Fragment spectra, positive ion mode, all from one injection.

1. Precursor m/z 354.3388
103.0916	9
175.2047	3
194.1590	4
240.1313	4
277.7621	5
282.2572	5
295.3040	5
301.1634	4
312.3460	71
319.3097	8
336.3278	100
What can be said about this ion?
Tentative composition C22H44NO2+. Eluted at 675 s.
Assigned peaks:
336.3278: C22H42NO+ (loss of H2O)

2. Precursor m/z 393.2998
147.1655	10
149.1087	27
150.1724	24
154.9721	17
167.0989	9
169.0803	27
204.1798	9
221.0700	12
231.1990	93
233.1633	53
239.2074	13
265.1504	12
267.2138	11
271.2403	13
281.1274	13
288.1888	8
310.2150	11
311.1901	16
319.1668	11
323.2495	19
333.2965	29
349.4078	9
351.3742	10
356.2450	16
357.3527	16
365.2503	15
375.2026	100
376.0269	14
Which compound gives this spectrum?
Tentative composition C22H42NaO4+. This ion alone may not settle the call. Some main peaks are unassigned, so the spectrum may be mixed. Eluted at 669 s.

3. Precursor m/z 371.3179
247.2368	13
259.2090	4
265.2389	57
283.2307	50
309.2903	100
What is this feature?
Tentative composition C22H43O4+. A better scan would help confirm this. Some main peaks are unassigned, so the spectrum may be mixed. Eluted at 650 s.

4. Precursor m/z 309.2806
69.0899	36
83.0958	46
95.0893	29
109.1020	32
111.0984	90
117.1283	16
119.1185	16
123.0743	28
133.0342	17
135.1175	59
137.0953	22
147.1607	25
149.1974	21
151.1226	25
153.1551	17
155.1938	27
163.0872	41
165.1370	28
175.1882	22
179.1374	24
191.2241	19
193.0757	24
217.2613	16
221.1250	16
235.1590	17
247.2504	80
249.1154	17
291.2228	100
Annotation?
Tentative composition C20H37O2+. Some main peaks are unassigned, so the spectrum may be mixed. Eluted at 670 s.

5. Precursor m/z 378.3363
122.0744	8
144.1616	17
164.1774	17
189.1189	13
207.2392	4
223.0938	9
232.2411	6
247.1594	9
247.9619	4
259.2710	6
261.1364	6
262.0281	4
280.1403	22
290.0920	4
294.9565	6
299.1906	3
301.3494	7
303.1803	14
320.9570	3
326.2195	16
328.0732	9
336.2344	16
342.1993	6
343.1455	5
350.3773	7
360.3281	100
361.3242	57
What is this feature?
The ion is C22H45NNaO2+. This ion alone may not settle the call. Some main peaks are unassigned, so the spectrum may be mixed. Eluted at 658 s.

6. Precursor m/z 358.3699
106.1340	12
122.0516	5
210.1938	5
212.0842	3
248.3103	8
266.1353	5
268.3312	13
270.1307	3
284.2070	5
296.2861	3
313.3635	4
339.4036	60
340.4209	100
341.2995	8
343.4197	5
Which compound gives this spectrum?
Tentative composition C22H48NO2+. Eluted at 673 s.

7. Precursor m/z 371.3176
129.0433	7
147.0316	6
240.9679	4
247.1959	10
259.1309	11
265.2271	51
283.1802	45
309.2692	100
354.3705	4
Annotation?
Tentative composition C22H43O4+. A better scan would help confirm this. Some main peaks are unassigned, so the spectrum may be mixed. Eluted at 671 s.

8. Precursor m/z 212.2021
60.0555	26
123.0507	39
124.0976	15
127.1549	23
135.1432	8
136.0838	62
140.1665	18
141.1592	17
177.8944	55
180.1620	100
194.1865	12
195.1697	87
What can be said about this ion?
Tentative composition C13H26NO+. A better scan would help confirm this. Some main peaks are unassigned, so the spectrum may be mixed. Eluted at 667 s.

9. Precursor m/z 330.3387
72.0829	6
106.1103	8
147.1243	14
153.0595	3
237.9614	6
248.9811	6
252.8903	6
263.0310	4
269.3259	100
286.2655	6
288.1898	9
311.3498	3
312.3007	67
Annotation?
Tentative composition C20H44NO2+. Some main peaks are unassigned, so the spectrum may be mixed. Eluted at 673 s.

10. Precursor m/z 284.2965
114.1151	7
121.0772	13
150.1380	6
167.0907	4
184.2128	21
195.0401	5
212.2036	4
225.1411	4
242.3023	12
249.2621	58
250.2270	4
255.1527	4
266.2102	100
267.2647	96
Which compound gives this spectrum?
Tentative composition C18H38NO+. Some main peaks are unassigned, so the spectrum may be mixed. Eluted at 665 s.

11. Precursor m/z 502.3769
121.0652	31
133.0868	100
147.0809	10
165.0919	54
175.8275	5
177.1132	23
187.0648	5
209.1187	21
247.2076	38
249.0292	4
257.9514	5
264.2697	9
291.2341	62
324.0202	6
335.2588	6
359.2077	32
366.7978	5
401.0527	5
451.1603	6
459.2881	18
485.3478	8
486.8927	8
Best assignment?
Tentatively CCCCCCCCCc1ccc(OCCOCCOCCOCCOCCOCCO)cc1 or a related isomer (C27H48O7, [M+NH4]+). Eluted at 664 s.
Candidates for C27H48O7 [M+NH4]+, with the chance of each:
CCCCCCCCCc1ccc(OCCOCCOCCOCCOCCOCCO)cc1 (37%)
CCCCCCC(C)(C)c1ccc(OCCOCCOCCOCCOCCOCCO)cc1 (29%)
CCC(C)CCC(CC)c1ccc(OCCOCCOCCOCCOCCOCCO)cc1 (4%)
not listed (30%)
Assigned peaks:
359.2077: C18H31O7+
264.2697: C18H34N+
247.2076: C17H27O+
209.1187: C12H17O3+
165.0919: C10H13O2+
147.0809: C10H11O+
121.0652: C8H9O+

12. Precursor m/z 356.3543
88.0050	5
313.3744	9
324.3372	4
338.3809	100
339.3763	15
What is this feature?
Tentative composition C22H46NO2+. Some main peaks are unassigned, so the spectrum may be mixed. Eluted at 657 s.

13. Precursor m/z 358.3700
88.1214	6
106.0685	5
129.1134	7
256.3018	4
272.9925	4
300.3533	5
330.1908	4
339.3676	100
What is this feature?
Tentative composition C22H48NO2+. Eluted at 643 s.

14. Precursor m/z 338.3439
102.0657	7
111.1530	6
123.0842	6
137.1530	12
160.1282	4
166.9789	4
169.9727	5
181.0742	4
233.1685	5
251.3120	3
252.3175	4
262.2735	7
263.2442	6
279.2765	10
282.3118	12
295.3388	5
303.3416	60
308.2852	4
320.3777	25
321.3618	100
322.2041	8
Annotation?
Tentative composition C22H44NO+. A better scan would help confirm this. Some main peaks are unassigned, so the spectrum may be mixed. Eluted at 656 s.

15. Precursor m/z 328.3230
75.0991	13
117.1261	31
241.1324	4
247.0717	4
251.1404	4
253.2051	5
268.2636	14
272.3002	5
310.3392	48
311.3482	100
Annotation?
Tentative composition C20H42NO2+. Some main peaks are unassigned, so the spectrum may be mixed. Eluted at 668 s.

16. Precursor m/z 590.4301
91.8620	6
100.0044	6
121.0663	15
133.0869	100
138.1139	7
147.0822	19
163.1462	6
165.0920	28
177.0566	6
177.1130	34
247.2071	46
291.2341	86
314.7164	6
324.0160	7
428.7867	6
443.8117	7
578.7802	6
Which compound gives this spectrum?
Tentatively CCCCCCCCCc1ccc(OCCOCCOCCOCCOCCOCCOCCOCCO)cc1 or a related isomer (C31H56O9, [M+NH4]+). Eluted at 653 s.
Candidates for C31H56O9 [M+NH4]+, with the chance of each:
CCCCCCCCCc1ccc(OCCOCCOCCOCCOCCOCCOCCOCCO)cc1 (33%)
CCC(C)CCC(CC)c1ccc(OCCOCCOCCOCCOCCOCCOCCOCCO)cc1 (4%)
CCCCCCC(C)(C)c1ccc(OCCOCCOCCOCCOCCOCCOCCOCCO)cc1 (4%)
CCCCC(CCCC)c1ccc(OCCOCCOCCOCCOCCOCCOCCOCCO)cc1 (3%)
not listed (56%)
Assigned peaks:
291.2341: C19H31O2+
247.2071: C17H27O+
177.0566: C10H9O3+
165.0920: C10H13O2+
147.0822: C10H11O+
121.0663: C8H9O+

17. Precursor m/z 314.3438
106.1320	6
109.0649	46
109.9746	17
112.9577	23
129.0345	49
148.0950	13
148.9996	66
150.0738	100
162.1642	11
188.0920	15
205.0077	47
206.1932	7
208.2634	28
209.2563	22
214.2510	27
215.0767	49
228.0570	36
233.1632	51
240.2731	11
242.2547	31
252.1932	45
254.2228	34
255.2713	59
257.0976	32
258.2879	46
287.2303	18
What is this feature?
Tentative composition C20H44NO+. A better scan would help confirm this. Some main peaks are unassigned, so the spectrum may be mixed. Eluted at 660 s.

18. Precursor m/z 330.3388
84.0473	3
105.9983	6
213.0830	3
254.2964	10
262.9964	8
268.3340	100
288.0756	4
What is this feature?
Tentative composition C20H44NO2+. Eluted at 652 s.

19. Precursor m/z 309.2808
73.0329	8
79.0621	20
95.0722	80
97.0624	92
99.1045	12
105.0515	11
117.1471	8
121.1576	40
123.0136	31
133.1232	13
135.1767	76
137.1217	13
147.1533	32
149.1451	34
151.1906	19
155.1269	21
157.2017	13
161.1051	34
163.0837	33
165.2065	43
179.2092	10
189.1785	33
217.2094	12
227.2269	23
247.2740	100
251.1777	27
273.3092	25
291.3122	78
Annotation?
Tentative composition C20H37O2+. A better scan would help confirm this. Some main peaks are unassigned, so the spectrum may be mixed. Eluted at 648 s.

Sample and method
Organism or sample type: Homo sapiens
MS platform: LTQ Orbitrap Velos
Preparation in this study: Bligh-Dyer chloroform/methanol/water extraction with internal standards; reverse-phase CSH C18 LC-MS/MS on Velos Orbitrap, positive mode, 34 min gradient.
Sample metadata: strain: HEK293T; time: 48 h; treatment: viral protein S plasmid; material: cells
Dataset: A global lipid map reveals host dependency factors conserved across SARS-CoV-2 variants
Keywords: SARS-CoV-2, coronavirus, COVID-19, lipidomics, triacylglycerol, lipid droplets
